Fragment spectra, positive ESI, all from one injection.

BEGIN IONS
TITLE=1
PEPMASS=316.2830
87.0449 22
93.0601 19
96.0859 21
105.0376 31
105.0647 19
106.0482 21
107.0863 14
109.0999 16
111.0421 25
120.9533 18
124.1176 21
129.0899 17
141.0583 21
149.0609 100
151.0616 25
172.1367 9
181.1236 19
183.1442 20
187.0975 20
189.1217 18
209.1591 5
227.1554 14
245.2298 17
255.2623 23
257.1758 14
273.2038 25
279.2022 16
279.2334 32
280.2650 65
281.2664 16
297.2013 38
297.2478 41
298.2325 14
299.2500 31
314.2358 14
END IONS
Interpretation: Composition C18H38NO3+; not identified further. This scan alone may not settle the call. Much of the strong signal is not assigned to this ion. RT 5.0 min.

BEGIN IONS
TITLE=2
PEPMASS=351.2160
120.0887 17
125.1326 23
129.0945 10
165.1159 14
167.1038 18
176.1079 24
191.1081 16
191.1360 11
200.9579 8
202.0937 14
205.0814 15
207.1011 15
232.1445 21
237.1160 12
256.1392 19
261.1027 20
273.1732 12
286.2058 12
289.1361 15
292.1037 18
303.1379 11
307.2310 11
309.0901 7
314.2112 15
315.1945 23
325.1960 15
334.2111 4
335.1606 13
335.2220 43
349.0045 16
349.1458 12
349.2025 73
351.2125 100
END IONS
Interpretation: Losses from the precursor: 2 H2O to 315.1945. Small ions: 125.1326 C9H17+. RT 5.0 min.

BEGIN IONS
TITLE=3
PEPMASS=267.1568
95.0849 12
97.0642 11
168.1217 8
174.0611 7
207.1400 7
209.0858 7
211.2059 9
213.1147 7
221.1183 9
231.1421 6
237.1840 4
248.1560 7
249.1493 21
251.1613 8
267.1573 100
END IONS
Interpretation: Tentative composition C15H23O4+. This scan alone may not settle the call. RT 5.1 min.

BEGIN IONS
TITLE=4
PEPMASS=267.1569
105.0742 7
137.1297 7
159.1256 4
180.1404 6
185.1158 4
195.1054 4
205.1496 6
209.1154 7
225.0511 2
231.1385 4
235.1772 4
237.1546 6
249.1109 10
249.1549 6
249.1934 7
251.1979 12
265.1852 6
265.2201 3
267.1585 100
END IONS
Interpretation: Tentative composition C15H23O4+. This scan alone may not settle the call. RT 5.1 min.

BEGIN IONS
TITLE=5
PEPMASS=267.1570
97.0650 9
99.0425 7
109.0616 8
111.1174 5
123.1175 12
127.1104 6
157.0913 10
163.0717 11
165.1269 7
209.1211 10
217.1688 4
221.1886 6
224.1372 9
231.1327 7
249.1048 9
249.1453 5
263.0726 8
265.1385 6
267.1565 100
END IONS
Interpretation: Tentative composition C15H23O4+. This scan alone may not settle the call. RT 5.1 min.

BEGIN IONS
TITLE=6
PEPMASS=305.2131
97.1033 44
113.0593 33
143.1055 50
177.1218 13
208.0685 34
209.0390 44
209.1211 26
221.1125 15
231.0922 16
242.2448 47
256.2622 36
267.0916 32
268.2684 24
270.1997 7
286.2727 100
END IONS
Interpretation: Tentative composition C19H29O3+. This scan alone may not settle the call. RT 5.1 min.

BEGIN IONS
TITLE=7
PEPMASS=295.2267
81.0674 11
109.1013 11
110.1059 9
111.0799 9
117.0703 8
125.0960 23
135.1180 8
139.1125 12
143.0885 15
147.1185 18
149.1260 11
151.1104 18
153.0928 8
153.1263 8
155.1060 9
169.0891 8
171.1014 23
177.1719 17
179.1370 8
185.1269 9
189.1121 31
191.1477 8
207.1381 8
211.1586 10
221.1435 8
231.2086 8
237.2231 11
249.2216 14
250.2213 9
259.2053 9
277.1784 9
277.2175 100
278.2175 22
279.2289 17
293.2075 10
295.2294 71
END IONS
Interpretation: Losses from the precursor: H2O to 277.2175, CH2O2 to 249.2216. Small ions: 139.1125 C9H15O+, 135.1180 C10H15+, 109.1013 C8H13+. RT 5.1 min.

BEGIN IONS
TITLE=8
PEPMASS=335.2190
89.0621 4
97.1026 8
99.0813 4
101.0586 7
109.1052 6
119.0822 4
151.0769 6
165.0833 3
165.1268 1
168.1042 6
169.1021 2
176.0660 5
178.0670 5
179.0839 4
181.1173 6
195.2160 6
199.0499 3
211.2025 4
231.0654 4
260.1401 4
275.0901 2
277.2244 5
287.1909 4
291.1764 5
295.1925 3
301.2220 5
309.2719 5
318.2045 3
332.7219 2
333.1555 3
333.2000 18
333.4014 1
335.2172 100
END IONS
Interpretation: Tentative composition C18H32NaO4+. This scan alone may not settle the call. RT 5.1 min.

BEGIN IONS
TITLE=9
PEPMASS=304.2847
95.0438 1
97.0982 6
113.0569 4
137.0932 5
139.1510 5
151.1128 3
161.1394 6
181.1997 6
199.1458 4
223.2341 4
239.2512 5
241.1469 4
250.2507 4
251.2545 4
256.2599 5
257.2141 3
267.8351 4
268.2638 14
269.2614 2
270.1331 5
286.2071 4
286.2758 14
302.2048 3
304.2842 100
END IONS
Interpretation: Tentative composition C17H38NO3+. RT 5.1 min.

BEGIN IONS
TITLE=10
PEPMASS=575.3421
86.0687 11
97.0980 17
110.1060 13
125.0970 17 C8H13O+
131.0886 12
137.0993 10
159.1199 19
165.0965 12
171.1056 25
175.0902 11
189.1134 12 C9H17O4+
190.1127 15
209.1455 12
215.1392 12
227.1269 100 C12H19O4+
227.1551 10
229.1397 11
240.9894 12
245.1366 56 C12H21O5+
246.1390 13
291.1877 13
295.0724 10
369.2280 48 C20H33O6+
387.2366 63 C20H35O7+
398.2199 14
399.2357 12 C21H35O7+
415.2352 50 C21H35O8+
439.2915 12 C21H43O9+
539.3215 46 C29H47O9+ (2 H2O lost)
540.3150 11
555.3441 14
557.3447 28
558.3411 21
573.3036 19
573.3533 16
573.3978 12
END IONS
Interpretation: Tentative composition C29H51O11+. RT 5.1 min.

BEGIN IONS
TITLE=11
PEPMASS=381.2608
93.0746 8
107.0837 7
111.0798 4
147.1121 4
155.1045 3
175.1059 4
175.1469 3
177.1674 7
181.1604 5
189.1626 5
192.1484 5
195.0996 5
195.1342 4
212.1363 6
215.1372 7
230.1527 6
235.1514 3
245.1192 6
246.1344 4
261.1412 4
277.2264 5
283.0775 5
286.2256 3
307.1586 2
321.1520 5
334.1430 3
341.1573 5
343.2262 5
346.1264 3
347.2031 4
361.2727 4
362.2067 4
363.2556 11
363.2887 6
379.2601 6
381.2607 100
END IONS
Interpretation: Tentative composition C22H37O5+. This scan alone may not settle the call. RT 5.1 min.

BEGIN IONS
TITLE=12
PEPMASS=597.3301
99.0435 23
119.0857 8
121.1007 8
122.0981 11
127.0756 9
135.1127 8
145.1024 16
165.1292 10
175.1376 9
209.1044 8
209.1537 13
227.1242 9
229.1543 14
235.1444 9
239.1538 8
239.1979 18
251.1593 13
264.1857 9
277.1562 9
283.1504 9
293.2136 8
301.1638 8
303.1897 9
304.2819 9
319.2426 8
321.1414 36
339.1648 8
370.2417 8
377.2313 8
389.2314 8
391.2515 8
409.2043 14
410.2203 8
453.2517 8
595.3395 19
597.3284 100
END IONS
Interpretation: Small ions: 121.1007 C9H13+, 119.0857 C9H11+. RT 5.2 min.

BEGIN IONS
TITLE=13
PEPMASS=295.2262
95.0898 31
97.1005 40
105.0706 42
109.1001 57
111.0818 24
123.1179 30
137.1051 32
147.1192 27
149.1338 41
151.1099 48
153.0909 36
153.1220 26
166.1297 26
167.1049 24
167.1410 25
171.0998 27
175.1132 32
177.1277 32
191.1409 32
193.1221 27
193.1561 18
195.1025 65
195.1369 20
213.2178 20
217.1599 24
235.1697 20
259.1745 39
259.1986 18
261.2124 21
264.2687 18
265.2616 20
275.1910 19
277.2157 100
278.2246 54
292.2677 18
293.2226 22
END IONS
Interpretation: Composition C18H31O3+; not identified further. RT 5.2 min.

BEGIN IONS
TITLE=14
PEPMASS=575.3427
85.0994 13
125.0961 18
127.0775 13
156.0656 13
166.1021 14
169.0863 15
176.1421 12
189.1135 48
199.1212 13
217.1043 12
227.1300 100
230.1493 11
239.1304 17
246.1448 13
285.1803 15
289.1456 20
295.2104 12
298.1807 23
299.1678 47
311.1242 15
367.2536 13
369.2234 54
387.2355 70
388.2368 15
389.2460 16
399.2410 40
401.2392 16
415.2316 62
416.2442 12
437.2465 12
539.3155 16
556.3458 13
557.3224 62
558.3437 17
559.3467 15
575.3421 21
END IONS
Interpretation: Composition C29H51O11+; not identified further. This scan alone may not settle the call. RT 5.2 min.

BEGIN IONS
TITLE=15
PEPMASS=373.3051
159.1159 8 C12H15+
163.1314 5 C8H19O3+
171.1128 3
173.1137 6
175.0932 5
187.1081 7 C8H15N2O3+
189.1323 5
191.1397 4
192.1444 4
193.1225 6 C12H17O2+
195.1346 7 C7H19N2O4+
207.1708 3
217.1611 4
240.2504 8
241.2338 4
243.1217 4
245.2261 5 C18H29+
254.2495 100 C16H32NO+
255.2495 16
263.2314 4
275.1971 4
292.2632 3
294.2101 6
296.2298 6
312.2239 5
317.2029 4
327.2222 5
333.1347 6
335.1216 6
335.2604 4
339.2793 4
351.1445 12
354.1705 6
354.3036 6
364.2021 3
371.2413 6
END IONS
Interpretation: C20H41N2O4+; most likely C20H40N2O4 as [M+H]+. No structure assigned. Estimated probability 0.75. RT 5.2 min.
Possible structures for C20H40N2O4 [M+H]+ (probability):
  CCCCCCCCCCCCCC(=O)NCCN(CCO)CC(=O)O: 0.38
  CCCCCCCCCCCC(=O)N(CC)CCN(CCO)CC(=O)O: 0.03
  none of these: 0.59

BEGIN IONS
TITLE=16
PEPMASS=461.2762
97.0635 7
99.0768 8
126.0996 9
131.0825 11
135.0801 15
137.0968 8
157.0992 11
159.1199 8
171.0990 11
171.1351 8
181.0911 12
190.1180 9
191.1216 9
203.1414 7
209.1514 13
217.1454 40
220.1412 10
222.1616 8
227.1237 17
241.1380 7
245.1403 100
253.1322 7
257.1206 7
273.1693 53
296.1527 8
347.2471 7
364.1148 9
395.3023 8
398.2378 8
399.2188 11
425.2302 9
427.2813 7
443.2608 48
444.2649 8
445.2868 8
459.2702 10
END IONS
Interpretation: Tentative composition C23H41O9+. This scan alone may not settle the call. RT 5.2 min.

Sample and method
Sample origin: Homo sapiens
Acquired on: maXis
Study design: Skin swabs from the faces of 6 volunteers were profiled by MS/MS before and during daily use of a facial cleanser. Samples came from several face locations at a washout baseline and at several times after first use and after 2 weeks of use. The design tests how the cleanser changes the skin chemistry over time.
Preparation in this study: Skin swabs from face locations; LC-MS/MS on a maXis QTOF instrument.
Material: facial skin swab
Treatment: Colgate facial cleanser
Time: day 1, 4 hours after first use
Dataset: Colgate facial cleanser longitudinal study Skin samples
